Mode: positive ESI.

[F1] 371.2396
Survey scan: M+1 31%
strong (>30%): 70.065 [C4H8N+]
medium (5-30%): 175.119 [C6H15N4O2+] 72.081 [C4H10N+] 371.239 [C16H31N6O4+ precursor] 169.133 [C9H17N2O+] 116.070 [C5H10NO2+] 60.056
weak (<5%): 158.093 [C6H12N3O2+] 257.162 197.128 [C10H17N2O2+]
Interpretation: [M+H]+ of C16H30N6O4; a weak lead is prolylvalylarginine, CC(C)C(NC(=O)C1CCCN1)C(=O)NC(CCCN=C(N)N)C(=O)O or something close to it. Class: Polypeptides. RT 657 s. CE 50.
Candidates for C16H30N6O4 [M+H]+, with the chance of each: prolylvalylarginine, CC(C)C(NC(=O)C1CCCN1)C(=O)NC(CCCN=C(N)N)C(=O)O 66%; not listed 34%

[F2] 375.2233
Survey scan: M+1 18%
strong (>30%): 84.081 [C5H10N+] 129.102 [C6H13N2O+]
medium (5-30%): 86.096 [C5H12N+] 130.086 [C6H12NO2+] 147.112 [C6H15N2O2+] 201.124 [C9H17N2O3+] 198.124 [C9H16N3O2+] 70.029 [C3H4NO+] 226.118 [C10H16N3O3+]
weak (<5%): 69.070 [C5H9+]
Interpretation: Likely formula C16H30N4O6 ([M+H]+, ion C16H31N4O6+). RT 657 s. CE 50.
Candidates for C16H30N4O6 [M+H]+, with the chance of each: isoleucylaspartyllysine, CCC(C)C(N)C(=O)NC(CC(=O)O)C(=O)NC(CCCCN)C(=O)O 24%; leucylaspartyllysine, CC(C)CC(N)C(=O)NC(CC(=O)O)C(=O)NC(CCCCN)C(=O)O 7%; not listed 69%

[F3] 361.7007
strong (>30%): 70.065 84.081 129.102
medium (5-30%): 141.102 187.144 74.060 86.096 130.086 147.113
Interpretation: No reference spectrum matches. No confident formula. Small ions: 141.102 C7H13N2O+, 130.086 C6H12NO2+, 129.102 C6H13N2O+, 86.096 C5H12N+, 84.081 C5H10N+, 74.060 C3H8NO+, 70.065 C4H8N+. Often a marker: 84.081 (lysine or pipecolate immonium), 70.065 (proline immonium); isomers are possible. The spectrum may be mixed. RT 657 s. CE 50.

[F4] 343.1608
strong (>30%): 70.065 [C4H8N+] 84.081 [C5H10N+] 129.102 [C6H13N2O+] 153.066 [C7H9N2O2+]
medium (5-30%): 127.087 [C6H11N2O+] 195.076 [C9H11N2O3+] 125.071 [C6H9N2O+] 116.070 [C5H10NO2+] 155.081 [C7H11N2O2+] 86.061 [C4H8NO+]
Interpretation: Likely formula C14H22N4O6 ([M+H]+, ion C14H23N4O6+). A better scan would help confirm this. The spectrum may be mixed. RT 658 s. CE 50.
Candidates for C14H22N4O6 [M+H]+, with the chance of each: NCC(=O)N1CCCC1C(=O)NCC(=O)N1CC(O)CC1C(=O)O 8%; NCC(=O)N1CCCC1C(=O)N1CC(O)CC1C(=O)NCC(=O)O (in silico) 6%; not listed 86%

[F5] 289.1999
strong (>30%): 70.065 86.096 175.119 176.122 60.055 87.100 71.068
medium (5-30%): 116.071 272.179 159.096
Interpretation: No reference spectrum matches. No confident formula. Small ions: 86.096 C5H12N+, 70.065 C4H8N+. Often a marker: 86.096 (leucine or isoleucine immonium), 70.065 (proline immonium); isomers are possible. The spectrum may be mixed. RT 659 s. CE 50.

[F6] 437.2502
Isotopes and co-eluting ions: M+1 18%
strong (>30%): 70.065 [C4H8N+] 136.076 [C8H10NO+]
medium (5-30%): 72.081 [C4H10N+] 211.155 [C10H19N4O+] 112.087 [C5H10N3+] 437.249 [C20H33N6O5+ precursor] 338.184 71.049 [C4H7O+] 60.055 169.134 [C9H17N2O+]
Interpretation: Likely formula C20H32N6O5 ([M+H]+, ion C20H33N6O5+). Class: Polypeptides. RT 659 s. CE 50.
Candidates for C20H32N6O5 [M+H]+, with the chance of each: Arg-Val-Tyr, CC(C)C(NC(=O)C(N)CCCN=C(N)N)C(=O)NC(Cc1ccc(O)cc1)C(=O)O 17%; not listed 83%

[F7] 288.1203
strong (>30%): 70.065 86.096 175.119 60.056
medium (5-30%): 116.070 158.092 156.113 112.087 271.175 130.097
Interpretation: Likely formula C11H18N4O3S ([M+H]+, ion C11H19N4O3S+). The selected precursor is its M+1 isotope peak. The spectrum may be mixed. RT 659 s. CE 50.

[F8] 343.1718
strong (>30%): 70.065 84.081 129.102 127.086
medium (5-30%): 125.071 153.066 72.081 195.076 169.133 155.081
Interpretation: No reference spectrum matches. No confident formula. Small ions: 129.102 C6H13N2O+, 127.086 C6H11N2O+, 125.071 C6H9N2O+, 84.081 C5H10N+, 72.081 C4H10N+, 70.065 C4H8N+. Often a marker: 84.081 (lysine or pipecolate immonium), 70.065 (proline immonium); isomers are possible. The spectrum may be mixed. RT 659 s. CE 50.

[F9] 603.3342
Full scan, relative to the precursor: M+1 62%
strong (>30%): 84.081 [C5H10N+] 129.102 [C6H13N2O+]
medium (5-30%): 458.305 86.097 [C5H12N+] 408.025
Interpretation: Likely formula C26H46N6O10 ([M+H]+, ion C26H47N6O10+). A better scan would help confirm this. RT 659 s. CE 50.

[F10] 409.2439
strong (>30%): 84.081 [C5H10N+] 129.102 [C6H13N2O+] 136.075 [C8H10NO+]
medium (5-30%): 91.054 [C7H7+] 147.113 [C6H15N2O2+] 246.180 [C11H24N3O3+] 130.086 [C6H12NO2+] 119.050 [C8H7O+] 72.081 [C4H10N+]
weak (<5%): 229.154 [C11H21N2O3+]
Interpretation: [M+H]+ of C20H32N4O5; a weak lead is Lys-Val-Tyr, CC(C)C(NC(=O)C(N)CCCCN)C(=O)NC(Cc1ccc(O)cc1)C(=O)O or something close to it. RT 659 s. CE 50.
Candidates for C20H32N4O5 [M+H]+, with the chance of each: Lys-Val-Tyr, CC(C)C(NC(=O)C(N)CCCCN)C(=O)NC(Cc1ccc(O)cc1)C(=O)O 66%; not listed 34%

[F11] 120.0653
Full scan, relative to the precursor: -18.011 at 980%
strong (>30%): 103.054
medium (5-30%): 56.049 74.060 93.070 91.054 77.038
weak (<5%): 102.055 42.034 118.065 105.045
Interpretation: The ion is C4H10NO3+. RT 660 s. CE 50.

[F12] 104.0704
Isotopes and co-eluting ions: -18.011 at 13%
strong (>30%): 56.049 [C3H6N+ loss of CH4O2] 61.011
medium (5-30%): 57.034 [C3H5O+ loss of CH5NO] 104.071 [C4H10NO2+ precursor] 58.065 [C3H8N+ loss of CH2O2]
weak (<5%): 74.060 [C3H8NO+ loss of CH2O] 86.049 69.034 41.932
Interpretation: Likely formula C4H9NO2 ([M+H]+, ion C4H10NO2+). RT 660 s. CE 50.
Candidates for C4H9NO2 [M+H]+, with the chance of each: (3-aminooxetan-3-yl)methanol, NC1(CO)COC1 11%; not listed 89%

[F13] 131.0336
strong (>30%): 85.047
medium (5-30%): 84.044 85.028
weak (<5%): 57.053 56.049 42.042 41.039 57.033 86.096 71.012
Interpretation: Likely formula C5H6O4 ([M+H]+, ion C5H7O4+). Much of the strong signal is not assigned to this ion. The spectrum may be mixed. RT 660 s. CE 50.

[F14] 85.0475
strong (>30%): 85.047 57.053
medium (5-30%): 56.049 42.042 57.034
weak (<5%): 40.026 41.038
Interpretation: The ion is C4H6NO+. The selected precursor is its M+1 isotope peak. RT 660 s. CE 50.

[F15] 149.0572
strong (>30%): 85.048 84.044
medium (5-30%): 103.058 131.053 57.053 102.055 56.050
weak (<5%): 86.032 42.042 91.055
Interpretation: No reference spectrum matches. No confident formula. Small ions: 102.055 C4H8NO2+, 84.044 C4H6NO+, 56.050 C3H6N+. Often a marker: 84.044 (glutamate or glutamine fragment); isomers are possible. The spectrum may be mixed. RT 660 s. CE 50.

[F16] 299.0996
strong (>30%): 86.096 [C5H12N+] 140.144 [C9H18N+] 173.128 [C8H17N2O2+] 201.123 [C9H17N2O3+ loss of H3PO4] 84.080 [C5H10N+]
Interpretation: Likely formula C9H19N2O7P ([M+H]+, ion C9H20N2O7P+). A better scan would help confirm this. RT 660 s. CE 50.
Candidates for C9H19N2O7P [M+H]+, with the chance of each: CC(C)CC(NC(=O)C(N)COP(=O)(O)O)C(=O)O (in silico) 8%; CC(C)CC(N)C(=O)NC(COP(=O)(O)O)C(=O)O (in silico) 3%; not listed 89%

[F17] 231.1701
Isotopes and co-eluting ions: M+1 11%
strong (>30%): 72.081 [C4H10N+] 86.096 [C5H12N+]
medium (5-30%): 55.054 [C4H7+] 69.070 [C5H9+] 70.065 [C4H8N+]
weak (<5%): 116.071 196.006
Interpretation: [M+H]+ of C11H22N2O3; a weak lead is ValylIsoleucine, CCC(C)C(NC(=O)C(N)C(C)C)C(=O)O or something close to it. Class: Carboxylic acids and derivatives. RT 661 s. CE 50.

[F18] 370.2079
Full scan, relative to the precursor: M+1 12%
strong (>30%): 110.071 [C5H8N3+] 156.077 [C6H10N3O2+] 86.096 [C5H12N+]
medium (5-30%): 257.124 [C10H17N4O4+] 239.114 [C10H15N4O3+] 69.070 [C5H9+] 167.093 [C7H11N4O+] 95.060 [C5H7N2+] 74.060 [C3H8NO+]
weak (<5%): 187.144 [C9H19N2O2+]
Interpretation: [M+H]+ of C16H27N5O5; a weak lead is CCC(C)C(N)C(=O)NC(C(=O)NC(Cc1cnc[nH]1)C(=O)O)C(C)O or something close to it. Class: Polypeptides. RT 661 s. CE 50.
Candidates for C16H27N5O5 [M+H]+, with the chance of each: CCC(C)C(N)C(=O)NC(C(=O)NC(Cc1cnc[nH]1)C(=O)O)C(C)O 39%; CC(C)CC(N)C(=O)NC(C(=O)NC(Cc1cnc[nH]1)C(=O)O)C(C)O 3%; not listed 58%

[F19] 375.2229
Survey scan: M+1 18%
strong (>30%): 84.081 [C5H10N+] 129.102 [C6H13N2O+] 86.096 [C5H12N+]
medium (5-30%): 70.065 [C4H8N+] 173.129 [C8H17N2O2+] 130.086 [C6H12NO2+] 175.119 [C6H15N4O2+] 201.124 [C9H17N2O3+] 147.113 [C6H15N2O2+] 116.070 [C5H10NO2+]
Interpretation: Likely formula C16H30N4O6 ([M+H]+, ion C16H31N4O6+). RT 661 s. CE 50.
Candidates for C16H30N4O6 [M+H]+, with the chance of each: isoleucylaspartyllysine, CCC(C)C(N)C(=O)NC(CC(=O)O)C(=O)NC(CCCCN)C(=O)O 24%; leucylaspartyllysine, CC(C)CC(N)C(=O)NC(CC(=O)O)C(=O)NC(CCCCN)C(=O)O 7%; not listed 69%

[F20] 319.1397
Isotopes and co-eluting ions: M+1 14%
strong (>30%): 110.071 [C5H8N3+]
medium (5-30%): 83.060 [C4H7N2+] 93.044 [C5H5N2+]
weak (<5%): 228.113 156.077 301.126 273.136 136.076 56.049 100.073
Interpretation: [M+H]+ of C15H18N4O4; a weak lead is histidyltyrosine, NC(Cc1cnc[nH]1)C(=O)NC(Cc1ccc(O)cc1)C(=O)O or something close to it. Class: Carboxylic acids and derivatives. RT 662 s. CE 50.
Candidates for C15H18N4O4 [M+H]+, with the chance of each: histidyltyrosine, NC(Cc1cnc[nH]1)C(=O)NC(Cc1ccc(O)cc1)C(=O)O 34%; not listed 66%

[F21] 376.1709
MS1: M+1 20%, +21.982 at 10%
strong (>30%): 86.096 [C5H12N+] 84.044 [C4H6NO+]
medium (5-30%): 130.050 [C5H8NO3+] 263.087 [C9H15N2O7+] 70.029 [C3H4NO+] 148.061 [C5H10NO4+] 102.055 [C4H8NO2+] 84.081 [C5H10N+] 129.103 [C6H13N2O+] 130.105
Interpretation: Likely formula C15H25N3O8 ([M+H]+, ion C15H26N3O8+). RT 662 s. CE 50.
Candidates for C15H25N3O8 [M+H]+, with the chance of each: Leu-Asp-Glu, CC(C)CC(N)C(=O)NC(CC(=O)O)C(=O)NC(CCC(=O)O)C(=O)O 13%; Ile-Asp-Glu, CCC(C)C(N)C(=O)NC(CC(=O)O)C(=O)NC(CCC(=O)O)C(=O)O 8%; not listed 79%

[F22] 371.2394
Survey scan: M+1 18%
strong (>30%): 70.065 [C4H8N+] 110.071 [C5H8N3+]
medium (5-30%): 175.119 [C6H15N4O2+] 156.077 [C6H10N3O2+] 72.081 [C4H10N+] 169.133 [C9H17N2O+] 86.096 [C5H12N+] 111.075 371.241 [C16H31N6O4+ precursor] 157.079
Interpretation: [M+H]+ of C16H30N6O4; a weak lead is prolylvalylarginine, CC(C)C(NC(=O)C1CCCN1)C(=O)NC(CCCN=C(N)N)C(=O)O or something close to it. Class: Polypeptides. RT 662 s. CE 50.
Candidates for C16H30N6O4 [M+H]+, with the chance of each: prolylvalylarginine, CC(C)C(NC(=O)C1CCCN1)C(=O)NC(CCCN=C(N)N)C(=O)O 61%; not listed 39%

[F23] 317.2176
strong (>30%): 84.081 [C5H10N+] 86.096 [C5H12N+]
medium (5-30%): 143.118 [C7H15N2O+] 129.102 [C6H13N2O+] 130.086 [C6H12NO2+] 147.113 [C6H15N2O2+] 70.065 [C4H8N+]
weak (<5%): 240.238
Interpretation: [M+H]+ of C14H28N4O4; a weak lead is glycylisoleucyllysine, CCC(C)C(NC(=O)CN)C(=O)NC(CCCCN)C(=O)O or something close to it. Class: Polypeptides. RT 662 s. CE 50.
Candidates for C14H28N4O4 [M+H]+, with the chance of each: glycylisoleucyllysine, CCC(C)C(NC(=O)CN)C(=O)NC(CCCCN)C(=O)O 9%; glycylleucyllysine, CC(C)CC(NC(=O)CN)C(=O)NC(CCCCN)C(=O)O 4%; not listed 87%

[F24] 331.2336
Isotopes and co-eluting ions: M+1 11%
strong (>30%): 84.081 [C5H10N+]
medium (5-30%): 129.102 [C6H13N2O+] 86.096 [C5H12N+]
weak (<5%): 101.108 56.049 155.117 157.134 200.139 70.065 331.234 [C15H31N4O4+ precursor]
Interpretation: [M+H]+ of C15H30N4O4; a weak lead is Lys-Ala-Leu, CC(C)CC(NC(=O)C(C)NC(=O)C(N)CCCCN)C(=O)O or something close to it. Class: Polypeptides. RT 662 s. CE 50.
Candidates for C15H30N4O4 [M+H]+, with the chance of each: Lys-Ala-Ile, CCC(C)C(NC(=O)C(C)NC(=O)C(N)CCCCN)C(=O)O 30%; Lys-Ala-Leu, CC(C)CC(NC(=O)C(C)NC(=O)C(N)CCCCN)C(=O)O 12%; Lys-Ile-Ala, CCC(C)C(NC(=O)C(N)CCCCN)C(=O)NC(C)C(=O)O 5%; not listed 53%

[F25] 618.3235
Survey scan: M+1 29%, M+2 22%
strong (>30%): 70.065 [C4H8N+] 86.060 [C4H8NO+] 120.081 [C8H10N+] 414.235 [C18H32N5O6+] 84.081 [C5H10N+] 244.165 [C11H22N3O3+]
medium (5-30%): 129.102 [C6H13N2O+] 127.086 [C6H11N2O+] 171.077 [C7H11N2O3+] 147.113 [C6H15N2O2+]
Interpretation: [M+H]+ of C29H43N7O8; probably NCCCCC(NC(=O)C1CCCN1C(=O)CNC(=O)C1CC(O)CN1C(=O)C(Cc1ccccc1)NC(=O)CN)C(=O)O or a near isomer. Class: Carboxylic acids and derivatives. RT 662 s. CE 50.
Candidates for C29H43N7O8 [M+H]+, with the chance of each: NCCCCC(NC(=O)C1CCCN1C(=O)CNC(=O)C1CC(O)CN1C(=O)C(Cc1ccccc1)NC(=O)CN)C(=O)O 75%; not listed 25%

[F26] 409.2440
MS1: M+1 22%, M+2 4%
strong (>30%): 84.081 [C5H10N+] 129.102 [C6H13N2O+] 130.106 136.076 [C8H10NO+]
medium (5-30%): 85.084 137.079 91.054 [C7H7+] 92.058 313.980 119.049 [C8H7O+]
Interpretation: [M+H]+ of C20H32N4O5; a weak lead is Tyr-Lys-Val, CC(C)C(NC(=O)C(CCCCN)NC(=O)C(N)Cc1ccc(O)cc1)C(=O)O or something close to it. Class: Polypeptides. RT 663 s. CE 50.
Candidates for C20H32N4O5 [M+H]+, with the chance of each: Tyr-Lys-Val, CC(C)C(NC(=O)C(CCCCN)NC(=O)C(N)Cc1ccc(O)cc1)C(=O)O 52%; Lys-Tyr-Val, CC(C)C(NC(=O)C(Cc1ccc(O)cc1)NC(=O)C(N)CCCCN)C(=O)O 4%; not listed 44%

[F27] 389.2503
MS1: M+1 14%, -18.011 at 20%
strong (>30%): 70.065 [C4H8N+] 276.166 [C10H22N5O4+] 74.060 [C3H8NO+]
medium (5-30%): 86.096 [C5H12N+] 389.250 [C16H33N6O5+ precursor] 112.087 [C5H10N3+] 175.119 [C6H15N4O2+] 115.087 [C5H11N2O+] 84.081 [C5H10N+] 241.130 [C10H17N4O3+]
Interpretation: [M+H]+ of C16H32N6O5; a weak lead is threonylisoleucylarginine, CCC(C)C(NC(=O)C(N)C(C)O)C(=O)NC(CCCN=C(N)N)C(=O)O or something close to it. Class: Polypeptides. RT 663 s. CE 50.

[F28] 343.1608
strong (>30%): 70.065 [C4H8N+] 84.081 [C5H10N+] 129.102 [C6H13N2O+]
medium (5-30%): 127.086 [C6H11N2O+] 169.133 [C9H17N2O+] 72.081 [C4H10N+] 155.081 [C7H11N2O2+] 116.071 [C5H10NO2+] 86.060 [C4H8NO+]
weak (<5%): 147.113 [C6H15N2O2+]
Interpretation: Likely formula C14H22N4O6 ([M+H]+, ion C14H23N4O6+). The spectrum may be mixed. RT 663 s. CE 50.
Candidates for C14H22N4O6 [M+H]+, with the chance of each: NCC(=O)N1CCCC1C(=O)NCC(=O)N1CC(O)CC1C(=O)O 10%; NCC(=O)N1CCCC1C(=O)N1CC(O)CC1C(=O)NCC(=O)O (in silico) 7%; not listed 83%

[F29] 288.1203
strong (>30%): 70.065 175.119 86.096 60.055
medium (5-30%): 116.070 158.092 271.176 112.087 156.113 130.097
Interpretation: [M+H]+ of C11H18N4O3S; a weak lead is methionylhistidine, CSCCC(N)C(=O)NC(Cc1cnc[nH]1)C(=O)O or something close to it. Class: Carboxylic acids and derivatives. The selected precursor is its M+1 isotope peak. The spectrum may be mixed. RT 663 s. CE 50.

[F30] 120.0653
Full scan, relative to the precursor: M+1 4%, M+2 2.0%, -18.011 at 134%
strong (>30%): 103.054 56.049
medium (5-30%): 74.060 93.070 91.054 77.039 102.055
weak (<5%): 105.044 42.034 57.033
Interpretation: The ion is C4H10NO3+. RT 664 s. CE 50.

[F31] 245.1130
strong (>30%): 70.065 [C4H8N+] 86.096 [C5H12N+]
medium (5-30%): 69.070 [C5H9+] 84.080 [C5H10N+]
weak (<5%): 79.098 162.135
Interpretation: Best ion formula, uncertain: C10H17N2O5+. Class: Carboxylic acids and derivatives. The spectrum may be mixed. RT 665 s. CE 50.
Candidates for C10H16N2O5 [M+H]+, with the chance of each: Prolylglutamic acid, O=C(O)CCC(NC(=O)C1CCCN1)C(=O)O 13%; Glu-Pro, NC(CCC(=O)O)C(=O)N1CCCC1C(=O)O 3%; not listed 84%

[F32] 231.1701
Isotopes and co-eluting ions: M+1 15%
strong (>30%): 72.081 [C4H10N+] 86.096 [C5H12N+]
medium (5-30%): 55.054 [C4H7+] 70.065 [C4H8N+] 69.070 [C5H9+] 116.071 [C5H10NO2+]
weak (<5%): 141.066 70.029 185.093 95.061
Interpretation: [M+H]+ of C11H22N2O3; a weak lead is ValylIsoleucine, CCC(C)C(NC(=O)C(N)C(C)C)C(=O)O or something close to it. Class: Carboxylic acids and derivatives. RT 665 s. CE 50.

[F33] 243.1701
strong (>30%): 84.081 [C5H10N+]
medium (5-30%): 98.096 [C6H12N+] 86.096 [C5H12N+] 110.096 [C7H12N+]
weak (<5%): 243.170 [C12H23N2O3+ precursor] 56.049 67.054 129.102 69.070 141.102
Interpretation: Likely formula C12H22N2O3 ([M+H]+, ion C12H23N2O3+). Class: Carboxylic acids and derivatives. A better scan would help confirm this. The spectrum may be mixed. RT 665 s. CE 50.

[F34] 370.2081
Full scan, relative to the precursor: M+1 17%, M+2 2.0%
strong (>30%): 70.065 [C4H8N+] 110.071 [C5H8N3+] 156.077 [C6H10N3O2+] 111.075
medium (5-30%): 86.096 [C5H12N+] 175.119 [C6H15N4O2+] 157.080 169.134 [C9H17N2O+] 258.128 72.081 [C4H10N+]
Interpretation: Best ion formula, uncertain: C16H28N5O5+. RT 665 s. CE 50.

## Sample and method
Sample origin: Escherichia coli
MS platform: Thermo Orbitrap Exploris 240
This injection: material: culture supernatant; time: 4 h; dose: 4x MIC; strain: clinical isolate
Project: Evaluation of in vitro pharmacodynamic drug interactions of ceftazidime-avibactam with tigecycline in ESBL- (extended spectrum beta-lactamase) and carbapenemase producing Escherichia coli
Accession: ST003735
